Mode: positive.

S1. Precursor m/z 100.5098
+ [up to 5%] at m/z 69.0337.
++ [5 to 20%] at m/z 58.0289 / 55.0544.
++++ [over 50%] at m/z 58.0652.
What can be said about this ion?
Formula: undetermined. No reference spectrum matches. Observed at 965 s.

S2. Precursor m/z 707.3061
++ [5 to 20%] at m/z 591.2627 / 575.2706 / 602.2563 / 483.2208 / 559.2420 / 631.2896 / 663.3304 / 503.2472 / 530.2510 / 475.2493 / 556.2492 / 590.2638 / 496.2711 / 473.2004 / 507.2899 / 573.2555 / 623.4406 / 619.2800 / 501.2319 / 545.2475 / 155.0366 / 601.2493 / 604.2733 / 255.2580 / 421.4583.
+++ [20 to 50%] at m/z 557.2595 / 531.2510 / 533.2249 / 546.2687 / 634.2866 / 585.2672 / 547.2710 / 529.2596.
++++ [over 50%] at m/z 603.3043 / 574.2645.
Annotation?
Formula: undetermined. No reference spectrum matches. Observed at 970 s.

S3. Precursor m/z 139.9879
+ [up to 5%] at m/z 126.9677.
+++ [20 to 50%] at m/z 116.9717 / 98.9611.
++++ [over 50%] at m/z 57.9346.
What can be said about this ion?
Reads as inorganic or metal-containing ion. (p = 0.80). Observed at 972 s.

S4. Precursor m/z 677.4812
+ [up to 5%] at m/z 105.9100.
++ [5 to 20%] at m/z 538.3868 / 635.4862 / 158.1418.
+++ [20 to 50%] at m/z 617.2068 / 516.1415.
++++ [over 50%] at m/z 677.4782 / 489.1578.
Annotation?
Composition C34H70NaO11+; not identified further. Another ion of the same compound would help confirm this. Much of the strong signal is not assigned to this ion. Observed at 986 s.

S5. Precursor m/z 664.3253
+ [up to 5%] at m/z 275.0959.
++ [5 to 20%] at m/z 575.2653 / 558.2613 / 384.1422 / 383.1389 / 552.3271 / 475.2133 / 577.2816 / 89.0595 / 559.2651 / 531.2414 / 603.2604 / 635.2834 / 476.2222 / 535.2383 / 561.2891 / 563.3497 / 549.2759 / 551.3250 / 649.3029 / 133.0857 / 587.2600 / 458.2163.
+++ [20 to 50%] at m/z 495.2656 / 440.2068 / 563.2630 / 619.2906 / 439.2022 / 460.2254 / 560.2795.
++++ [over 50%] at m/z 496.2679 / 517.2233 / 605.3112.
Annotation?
Low-mass fragments fit 133.0857 C6H13O3+, 89.0595 C4H9O2+. Formula: undetermined. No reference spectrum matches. Observed at 990 s.

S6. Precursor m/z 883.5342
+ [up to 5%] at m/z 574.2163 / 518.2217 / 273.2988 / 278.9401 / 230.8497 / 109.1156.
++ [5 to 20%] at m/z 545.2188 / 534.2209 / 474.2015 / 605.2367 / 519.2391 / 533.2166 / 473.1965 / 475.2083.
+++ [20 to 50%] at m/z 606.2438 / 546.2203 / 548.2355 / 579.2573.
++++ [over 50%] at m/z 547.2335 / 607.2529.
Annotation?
Ion formula probably C55H71N4O6+. This scan alone may not settle the call. (p = 0.69). Observed at 998 s.

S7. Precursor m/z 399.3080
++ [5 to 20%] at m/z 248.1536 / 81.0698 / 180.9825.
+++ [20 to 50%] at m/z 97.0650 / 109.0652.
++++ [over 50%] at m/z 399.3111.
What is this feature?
Low-mass fragments fit 97.0650 C6H9O+, 81.0698 C6H9+. Formula: undetermined. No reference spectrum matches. Observed at 998 s.

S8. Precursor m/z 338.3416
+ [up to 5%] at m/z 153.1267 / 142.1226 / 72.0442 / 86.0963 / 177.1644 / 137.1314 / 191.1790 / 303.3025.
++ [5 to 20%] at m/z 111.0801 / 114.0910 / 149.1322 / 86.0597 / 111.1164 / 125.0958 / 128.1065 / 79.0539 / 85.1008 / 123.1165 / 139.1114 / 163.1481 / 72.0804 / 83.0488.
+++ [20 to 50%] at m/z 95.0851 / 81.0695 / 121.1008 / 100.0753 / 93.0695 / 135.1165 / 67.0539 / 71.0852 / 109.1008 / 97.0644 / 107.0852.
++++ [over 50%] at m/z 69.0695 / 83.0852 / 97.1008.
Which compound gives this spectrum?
C22H44NO+; most likely C22H43NO as [M+H]+. No structure assigned. (p = 0.93). Observed at 1007 s.

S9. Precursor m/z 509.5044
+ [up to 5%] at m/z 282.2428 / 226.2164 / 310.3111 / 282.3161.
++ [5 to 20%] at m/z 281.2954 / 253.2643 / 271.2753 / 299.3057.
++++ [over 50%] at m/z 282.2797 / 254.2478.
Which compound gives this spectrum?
C32H65N2O2+; most likely C32H64N2O2 as [M+H]+. No structure assigned. Observed at 1021 s.

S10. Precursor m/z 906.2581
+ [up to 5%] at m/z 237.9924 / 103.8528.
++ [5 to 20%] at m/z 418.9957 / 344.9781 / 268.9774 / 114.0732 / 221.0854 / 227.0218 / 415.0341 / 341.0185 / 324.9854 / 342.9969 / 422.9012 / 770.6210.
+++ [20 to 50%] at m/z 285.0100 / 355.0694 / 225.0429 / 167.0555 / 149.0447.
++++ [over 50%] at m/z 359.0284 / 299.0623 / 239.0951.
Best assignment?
Reads as siloxane background ion. (p = 0.95). Observed at 1032 s.

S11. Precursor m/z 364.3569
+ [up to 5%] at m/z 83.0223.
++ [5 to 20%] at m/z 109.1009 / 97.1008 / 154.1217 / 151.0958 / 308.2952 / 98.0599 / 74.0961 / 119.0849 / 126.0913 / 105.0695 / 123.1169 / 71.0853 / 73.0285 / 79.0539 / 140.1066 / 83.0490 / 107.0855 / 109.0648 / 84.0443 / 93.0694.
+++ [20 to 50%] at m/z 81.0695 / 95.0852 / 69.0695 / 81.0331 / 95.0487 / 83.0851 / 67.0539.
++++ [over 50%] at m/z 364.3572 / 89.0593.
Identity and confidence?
Ion formula probably C24H46NO+. (p = 0.72). Observed at 1034 s.

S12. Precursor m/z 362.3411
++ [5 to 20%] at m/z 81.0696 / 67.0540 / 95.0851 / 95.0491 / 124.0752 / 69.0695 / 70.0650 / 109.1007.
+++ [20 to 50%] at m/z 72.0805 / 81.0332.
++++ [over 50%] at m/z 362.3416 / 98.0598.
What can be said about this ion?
A weak lead: FA 20:2 amide of pyrrolidine, C24H43NO, [M+H]+. (p = 0.66). Observed at 1051 s.

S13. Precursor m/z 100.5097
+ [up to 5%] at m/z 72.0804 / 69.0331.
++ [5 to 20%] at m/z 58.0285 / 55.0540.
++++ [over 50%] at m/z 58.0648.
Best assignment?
Formula: undetermined. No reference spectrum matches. Observed at 1055 s.

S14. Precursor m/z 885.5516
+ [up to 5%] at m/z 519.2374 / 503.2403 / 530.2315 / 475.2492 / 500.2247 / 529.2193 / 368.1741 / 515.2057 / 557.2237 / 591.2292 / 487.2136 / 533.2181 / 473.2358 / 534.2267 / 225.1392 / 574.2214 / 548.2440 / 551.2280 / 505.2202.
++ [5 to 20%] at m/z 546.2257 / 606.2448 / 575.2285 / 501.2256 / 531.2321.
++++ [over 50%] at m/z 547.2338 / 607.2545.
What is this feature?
Tentatively Pheophytin-b, C=Cc1c(C)c2cc3nc(c4c5[nH]c(cc6nc(cc1[nH]2)C(C=O)=C6CC)c(C)c5C(=O)C4C(=O)OC)C(CCC(=O)OCC=C(C)CCCC(C)CCCC(C)CCCC(C)C)C3C or a related isomer (C55H72N4O6, [M+H]+). (p = 0.51). Observed at 1056 s.
Structure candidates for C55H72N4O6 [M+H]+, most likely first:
Pheophytin-b, C=Cc1c(C)c2cc3nc(c4c5[nH]c(cc6nc(cc1[nH]2)C(C=O)=C6CC)c(C)c5C(=O)C4C(=O)OC)C(CCC(=O)OCC=C(C)CCCC(C)CCCC(C)CCCC(C)C)C3C: 0.37
other: 0.63

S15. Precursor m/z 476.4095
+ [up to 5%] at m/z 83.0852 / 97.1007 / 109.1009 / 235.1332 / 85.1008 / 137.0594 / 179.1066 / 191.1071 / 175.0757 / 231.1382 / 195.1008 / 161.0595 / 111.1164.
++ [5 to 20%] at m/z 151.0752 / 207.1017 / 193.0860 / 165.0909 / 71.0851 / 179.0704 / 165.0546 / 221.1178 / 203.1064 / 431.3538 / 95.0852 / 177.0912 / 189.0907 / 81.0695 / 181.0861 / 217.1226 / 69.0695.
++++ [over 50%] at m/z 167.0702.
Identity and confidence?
Ion formula probably C30H54NO3+. This spectrum alone may not be enough to confirm it. (p = 0.62). Observed at 1094 s.

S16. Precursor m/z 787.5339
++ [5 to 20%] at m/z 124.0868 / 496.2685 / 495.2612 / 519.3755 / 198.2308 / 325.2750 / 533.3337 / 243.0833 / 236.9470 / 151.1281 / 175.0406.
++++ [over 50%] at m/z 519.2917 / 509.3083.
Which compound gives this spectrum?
Ion formula probably C44H76NaO10+. (p = 0.72). Observed at 1102 s.

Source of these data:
Organism or sample type: Piper nigrum
Method: Orbitrap ID-X, LC-MS/MS
Project: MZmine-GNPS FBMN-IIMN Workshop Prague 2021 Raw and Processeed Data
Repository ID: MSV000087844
